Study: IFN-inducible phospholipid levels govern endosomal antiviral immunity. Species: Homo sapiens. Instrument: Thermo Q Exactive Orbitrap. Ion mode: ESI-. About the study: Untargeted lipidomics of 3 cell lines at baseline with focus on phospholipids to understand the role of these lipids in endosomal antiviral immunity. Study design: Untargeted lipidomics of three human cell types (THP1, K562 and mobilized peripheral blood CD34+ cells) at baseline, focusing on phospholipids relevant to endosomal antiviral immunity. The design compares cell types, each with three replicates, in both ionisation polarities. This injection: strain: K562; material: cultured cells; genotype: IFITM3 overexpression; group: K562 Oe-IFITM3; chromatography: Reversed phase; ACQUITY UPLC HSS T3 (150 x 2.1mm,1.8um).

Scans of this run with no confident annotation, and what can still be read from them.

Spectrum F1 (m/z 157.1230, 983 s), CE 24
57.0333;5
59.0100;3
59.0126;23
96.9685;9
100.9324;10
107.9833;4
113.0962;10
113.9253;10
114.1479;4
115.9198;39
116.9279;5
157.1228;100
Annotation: Tentative composition C9H17O2-. This scan alone may not settle the call. The spectrum may be mixed.

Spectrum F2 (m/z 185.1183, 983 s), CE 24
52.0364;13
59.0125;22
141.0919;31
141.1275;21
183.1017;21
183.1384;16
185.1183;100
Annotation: Tentative composition C10H17O3-. This scan alone may not settle the call. The spectrum may be mixed.
Ranked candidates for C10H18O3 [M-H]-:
1,3,3-Trimethyl-2-oxabicyclo[2.2.2]octane-4,6-diol, CC12CCC(O)(CC1O)C(C)(C)O2 10%
1-methyl-4-propan-2-yl-7-oxabicyclo[2.2.1]heptane-2,3-diol, CC(C)C12CCC(C)(O1)C(O)C2O 3%
none of these 87%
Assigned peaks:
185.1183 precursor
141.1275 C9H17O- (CO2 lost)
141.0919 C8H13O2- (C2H4O lost)
59.0125 C2H3O2-

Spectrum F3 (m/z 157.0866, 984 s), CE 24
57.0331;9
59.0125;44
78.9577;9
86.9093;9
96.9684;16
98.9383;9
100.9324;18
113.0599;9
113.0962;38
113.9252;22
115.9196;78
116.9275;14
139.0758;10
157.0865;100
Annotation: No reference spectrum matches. No confident formula. Mass differences fit CO2 to 113.0962. The spectrum may be mixed.

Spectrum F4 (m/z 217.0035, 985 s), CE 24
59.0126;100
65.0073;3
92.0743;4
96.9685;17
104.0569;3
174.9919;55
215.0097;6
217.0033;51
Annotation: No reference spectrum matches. Tentative formulas, best first: C4H11O6P2- 0.49; C5H5N4O4S- 0.47. Mass differences fit C2H2O to 174.9919.

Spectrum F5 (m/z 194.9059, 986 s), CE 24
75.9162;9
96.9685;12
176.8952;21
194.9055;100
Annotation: Likely inorganic or metal-containing ion. This scan alone may not settle the call.

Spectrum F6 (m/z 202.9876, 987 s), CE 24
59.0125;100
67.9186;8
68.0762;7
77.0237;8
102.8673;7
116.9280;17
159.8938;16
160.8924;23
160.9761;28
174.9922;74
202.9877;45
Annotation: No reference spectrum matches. Tentative formulas, best first: C3H9O6P2- 0.37. Mass differences fit CO to 174.9922, C2H2O to 160.9761.

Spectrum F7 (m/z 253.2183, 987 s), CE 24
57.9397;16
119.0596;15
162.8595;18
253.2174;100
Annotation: Composition C16H29O2-; not identified further. This scan alone may not settle the call.

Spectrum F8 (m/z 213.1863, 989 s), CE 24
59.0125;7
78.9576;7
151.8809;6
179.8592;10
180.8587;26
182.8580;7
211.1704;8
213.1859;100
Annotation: Tentative composition C13H25O2-. This scan alone may not settle the call.

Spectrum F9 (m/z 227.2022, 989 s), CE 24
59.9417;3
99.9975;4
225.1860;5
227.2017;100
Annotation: Tentative composition C14H27O2-.

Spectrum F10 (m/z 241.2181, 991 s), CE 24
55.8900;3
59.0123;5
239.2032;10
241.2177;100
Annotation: Likely formula C15H30O2 ([M-H]-, ion C15H29O2-).

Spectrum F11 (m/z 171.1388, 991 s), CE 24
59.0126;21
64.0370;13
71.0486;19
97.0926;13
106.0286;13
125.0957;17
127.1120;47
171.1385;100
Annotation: Composition C10H19O2-; not identified further. The spectrum may be mixed.

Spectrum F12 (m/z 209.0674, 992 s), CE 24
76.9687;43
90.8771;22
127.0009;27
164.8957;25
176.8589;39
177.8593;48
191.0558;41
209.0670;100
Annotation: Likely inorganic or metal-containing ion.

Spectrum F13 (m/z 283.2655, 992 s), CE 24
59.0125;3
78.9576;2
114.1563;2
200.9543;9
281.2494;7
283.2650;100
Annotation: Likely formula C18H36O2 ([M-H]-, ion C18H35O2-).

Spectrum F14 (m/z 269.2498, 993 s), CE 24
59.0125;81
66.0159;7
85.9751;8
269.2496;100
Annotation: Tentative composition C17H33O2-. The spectrum may be mixed.
Assigned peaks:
269.2496 precursor
59.0125 C2H3O2-

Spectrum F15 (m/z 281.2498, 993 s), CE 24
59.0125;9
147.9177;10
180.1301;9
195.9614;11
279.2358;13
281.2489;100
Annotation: Composition C18H33O2-; not identified further. This scan alone may not settle the call.
